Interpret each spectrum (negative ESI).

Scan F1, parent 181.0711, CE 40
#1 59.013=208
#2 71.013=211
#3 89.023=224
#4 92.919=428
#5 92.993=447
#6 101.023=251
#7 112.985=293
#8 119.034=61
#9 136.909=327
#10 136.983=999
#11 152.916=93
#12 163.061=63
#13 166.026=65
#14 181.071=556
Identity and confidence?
Ion formula C6H13O6-; adduct and structure open. Some main peaks are unassigned, so the spectrum may be mixed. The spectrum may be mixed. RT 3.2 min.

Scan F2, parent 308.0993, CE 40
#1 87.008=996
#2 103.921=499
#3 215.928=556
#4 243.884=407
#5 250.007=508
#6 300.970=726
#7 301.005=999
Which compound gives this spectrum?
Ion formula probably C11H18NO9-. Some main peaks are unassigned, so the spectrum may be mixed. The spectrum may be mixed. RT 3.2 min.

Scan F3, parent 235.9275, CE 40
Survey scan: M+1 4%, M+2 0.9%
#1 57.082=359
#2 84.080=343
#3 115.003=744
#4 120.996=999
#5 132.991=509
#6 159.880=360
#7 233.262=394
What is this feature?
Likely inorganic or metal-containing ion. This scan alone may not settle the call. Estimated probability 0.77. RT 3.2 min.

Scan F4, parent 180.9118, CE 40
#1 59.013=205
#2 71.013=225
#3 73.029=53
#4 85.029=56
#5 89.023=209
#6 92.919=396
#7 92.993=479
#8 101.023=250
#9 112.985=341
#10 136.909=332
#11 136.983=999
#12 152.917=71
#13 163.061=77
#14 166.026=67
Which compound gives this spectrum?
Unassigned. The spectrum may be mixed. RT 3.2 min.

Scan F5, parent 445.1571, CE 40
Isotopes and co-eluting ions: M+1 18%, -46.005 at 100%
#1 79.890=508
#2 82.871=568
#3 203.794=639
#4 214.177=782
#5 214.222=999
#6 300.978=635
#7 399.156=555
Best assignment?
Ion formula probably C16H29O14-. This ion alone may not settle the call. Some main peaks are unassigned, so the spectrum may be mixed. RT 3.2 min.

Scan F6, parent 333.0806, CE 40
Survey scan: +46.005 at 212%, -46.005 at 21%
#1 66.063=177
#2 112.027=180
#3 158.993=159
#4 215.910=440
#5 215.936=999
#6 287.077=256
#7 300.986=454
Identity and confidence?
Ion formula C11H18NaO10-; adduct and structure open. This ion alone may not settle the call. Some main peaks are unassigned, so the spectrum may be mixed. RT 3.2 min.

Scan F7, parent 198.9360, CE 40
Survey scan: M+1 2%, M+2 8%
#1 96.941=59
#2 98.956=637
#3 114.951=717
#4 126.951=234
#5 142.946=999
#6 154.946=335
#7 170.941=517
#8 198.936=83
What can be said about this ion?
Likely inorganic or metal-containing ion. Estimated probability 0.80. RT 3.2 min.

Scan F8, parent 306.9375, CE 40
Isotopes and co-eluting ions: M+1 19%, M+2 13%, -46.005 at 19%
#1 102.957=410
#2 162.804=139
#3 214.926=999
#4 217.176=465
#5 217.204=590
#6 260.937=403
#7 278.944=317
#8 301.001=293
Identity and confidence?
Likely inorganic or metal-containing ion. This scan alone may not settle the call. Estimated probability 0.78. RT 3.2 min.

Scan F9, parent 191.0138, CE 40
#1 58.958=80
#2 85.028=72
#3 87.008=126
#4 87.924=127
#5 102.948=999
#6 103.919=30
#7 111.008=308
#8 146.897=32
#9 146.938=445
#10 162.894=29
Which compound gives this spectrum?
No annotation. The spectrum may be mixed. RT 3.2 min.

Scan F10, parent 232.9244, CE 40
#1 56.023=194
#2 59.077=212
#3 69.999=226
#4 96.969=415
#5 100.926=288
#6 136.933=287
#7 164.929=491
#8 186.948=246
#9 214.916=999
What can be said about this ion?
Likely inorganic or metal-containing ion. Estimated probability 0.65. The spectrum may be mixed. RT 3.2 min.

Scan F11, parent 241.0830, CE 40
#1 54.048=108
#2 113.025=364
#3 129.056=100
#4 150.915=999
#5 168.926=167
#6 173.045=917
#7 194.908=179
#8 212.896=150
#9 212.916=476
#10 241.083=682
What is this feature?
Likely inorganic or metal-containing ion. Estimated probability 0.80. The spectrum may be mixed. RT 3.2 min.

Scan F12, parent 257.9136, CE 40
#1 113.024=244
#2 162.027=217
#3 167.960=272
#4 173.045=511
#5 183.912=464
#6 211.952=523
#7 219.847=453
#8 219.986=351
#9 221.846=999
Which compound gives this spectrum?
Likely inorganic or metal-containing ion. Estimated probability 0.80. The spectrum may be mixed. RT 3.2 min.

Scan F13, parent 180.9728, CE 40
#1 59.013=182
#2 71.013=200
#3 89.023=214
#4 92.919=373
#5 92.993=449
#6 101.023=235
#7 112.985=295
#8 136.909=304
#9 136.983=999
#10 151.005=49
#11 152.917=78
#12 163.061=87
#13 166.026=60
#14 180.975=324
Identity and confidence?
Likely inorganic or metal-containing ion. Estimated probability 0.80. The spectrum may be mixed. RT 3.3 min.

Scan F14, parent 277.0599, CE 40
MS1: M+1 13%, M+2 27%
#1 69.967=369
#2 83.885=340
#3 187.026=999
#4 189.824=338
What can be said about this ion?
Likely inorganic or metal-containing ion. Estimated probability 0.65. RT 3.3 min.

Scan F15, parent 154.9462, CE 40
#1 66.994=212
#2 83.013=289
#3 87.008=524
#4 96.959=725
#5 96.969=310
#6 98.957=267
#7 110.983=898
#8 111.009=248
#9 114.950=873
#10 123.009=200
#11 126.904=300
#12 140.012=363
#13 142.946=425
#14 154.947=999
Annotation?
Unknown. The spectrum may be mixed. RT 3.3 min.

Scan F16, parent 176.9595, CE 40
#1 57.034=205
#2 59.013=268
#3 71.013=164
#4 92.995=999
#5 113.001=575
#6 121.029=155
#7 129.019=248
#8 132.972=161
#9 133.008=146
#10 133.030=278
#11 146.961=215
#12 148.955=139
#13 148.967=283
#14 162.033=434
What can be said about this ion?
Not annotated. The spectrum may be mixed. RT 3.3 min.

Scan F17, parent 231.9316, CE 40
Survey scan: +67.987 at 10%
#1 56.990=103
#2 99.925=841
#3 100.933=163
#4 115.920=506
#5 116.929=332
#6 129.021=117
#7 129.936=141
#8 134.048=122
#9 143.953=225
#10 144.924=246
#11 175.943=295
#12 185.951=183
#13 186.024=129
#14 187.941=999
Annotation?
Likely inorganic or metal-containing ion. Estimated probability 0.80. RT 3.3 min.

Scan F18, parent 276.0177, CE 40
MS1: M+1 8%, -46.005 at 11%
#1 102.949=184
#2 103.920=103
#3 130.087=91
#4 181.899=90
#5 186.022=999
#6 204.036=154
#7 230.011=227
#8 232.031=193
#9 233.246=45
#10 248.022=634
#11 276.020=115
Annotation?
Neutral losses: CH2O2 to 230.011. Ranked ion formulas (unconfirmed): C9H10NO7S- (score 0.81, explains 49%). Assuming C9H10NO7S-: assigned ions: 248.022 C8H10NO6S-, 230.011 C8H8NO5S-, 186.022 C7H8NO3S-. RT 3.3 min.

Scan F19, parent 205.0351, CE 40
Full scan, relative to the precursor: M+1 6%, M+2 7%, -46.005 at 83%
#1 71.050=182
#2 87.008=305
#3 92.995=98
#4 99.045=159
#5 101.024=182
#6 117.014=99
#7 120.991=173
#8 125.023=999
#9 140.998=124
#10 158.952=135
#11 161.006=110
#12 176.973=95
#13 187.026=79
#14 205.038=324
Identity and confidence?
Ion formula probably C7H9O7-. Class: Carboxylic acids and derivatives. Estimated probability 0.82. RT 3.3 min.
Peak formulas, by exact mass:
  m/z 71.050 C4H7O-
  m/z 87.008 C3H3O3-
  m/z 99.045 C5H7O2-
  m/z 101.024 C4H5O3-
  m/z 125.023 C6H5O3-

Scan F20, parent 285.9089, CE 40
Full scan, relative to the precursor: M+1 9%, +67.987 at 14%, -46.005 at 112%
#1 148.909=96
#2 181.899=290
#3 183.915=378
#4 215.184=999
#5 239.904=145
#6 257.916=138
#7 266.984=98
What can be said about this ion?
Likely inorganic or metal-containing ion. Estimated probability 0.80. RT 3.3 min.

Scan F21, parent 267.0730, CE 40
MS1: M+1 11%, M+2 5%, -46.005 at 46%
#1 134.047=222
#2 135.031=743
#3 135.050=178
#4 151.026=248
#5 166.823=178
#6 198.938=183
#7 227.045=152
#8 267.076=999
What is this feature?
Neutral losses: C5H8O4 to 135.031. Ranked ion formulas (unconfirmed): C10H11N4O5- (score 0.56, explains 52%). RT 3.3 min.

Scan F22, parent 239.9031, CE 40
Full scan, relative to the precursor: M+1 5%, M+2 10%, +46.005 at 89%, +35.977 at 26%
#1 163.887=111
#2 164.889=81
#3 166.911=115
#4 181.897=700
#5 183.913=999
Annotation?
Likely inorganic or metal-containing ion. Estimated probability 0.80. RT 3.3 min.

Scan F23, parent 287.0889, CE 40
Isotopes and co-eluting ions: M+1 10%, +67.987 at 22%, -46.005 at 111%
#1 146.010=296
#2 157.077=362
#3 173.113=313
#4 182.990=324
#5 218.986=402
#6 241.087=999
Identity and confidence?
Ion formula C11H15N2O7-; adduct and structure open. This scan alone may not settle the call. RT 3.3 min.

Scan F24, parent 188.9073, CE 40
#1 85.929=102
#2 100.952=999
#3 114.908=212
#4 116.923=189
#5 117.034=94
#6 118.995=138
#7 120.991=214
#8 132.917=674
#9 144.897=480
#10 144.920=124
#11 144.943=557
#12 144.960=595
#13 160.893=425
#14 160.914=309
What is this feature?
Likely inorganic or metal-containing ion. Estimated probability 0.80. The spectrum may be mixed. RT 3.3 min.

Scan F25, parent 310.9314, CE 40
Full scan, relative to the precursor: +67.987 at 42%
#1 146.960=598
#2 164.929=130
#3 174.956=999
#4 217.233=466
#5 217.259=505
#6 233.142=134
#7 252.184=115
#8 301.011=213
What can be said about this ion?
Likely inorganic or metal-containing ion. This scan alone may not settle the call. Estimated probability 0.78. RT 3.3 min.

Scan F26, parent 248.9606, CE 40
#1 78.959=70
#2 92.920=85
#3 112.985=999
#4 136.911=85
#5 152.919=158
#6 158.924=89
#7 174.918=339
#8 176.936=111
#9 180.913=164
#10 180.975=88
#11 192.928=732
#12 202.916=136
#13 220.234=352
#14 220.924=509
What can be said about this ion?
Likely inorganic or metal-containing ion. Estimated probability 0.80. The spectrum may be mixed. RT 3.3 min.

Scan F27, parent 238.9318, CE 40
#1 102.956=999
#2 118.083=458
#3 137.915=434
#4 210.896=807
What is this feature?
Likely inorganic or metal-containing ion. Estimated probability 0.65. The spectrum may be mixed. RT 3.3 min.

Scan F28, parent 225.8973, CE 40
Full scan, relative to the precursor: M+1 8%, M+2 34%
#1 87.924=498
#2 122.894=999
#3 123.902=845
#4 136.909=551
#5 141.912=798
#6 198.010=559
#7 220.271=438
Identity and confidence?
Likely inorganic or metal-containing ion. Estimated probability 0.80. RT 3.3 min.

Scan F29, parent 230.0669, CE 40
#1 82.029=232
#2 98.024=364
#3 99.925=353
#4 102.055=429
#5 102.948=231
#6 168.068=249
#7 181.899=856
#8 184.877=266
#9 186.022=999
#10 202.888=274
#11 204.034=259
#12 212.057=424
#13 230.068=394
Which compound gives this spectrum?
Neutral losses: C5H8O4 to 98.024. The spectrum may be mixed. RT 3.3 min.

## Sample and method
Sample origin: Triticum aestivum
MS platform: Thermo Q Exactive HF-X Orbitrap
Extract: 80% methanol
Material: grain
Method: negative polarity, C18
Strain: Zhengmai 7698
Sample: chromatography: Reversed phase; Thermo Hypersil GOLD C18 (100 x 2.1mm, 1.9um); cultivar: ZM7698
Project: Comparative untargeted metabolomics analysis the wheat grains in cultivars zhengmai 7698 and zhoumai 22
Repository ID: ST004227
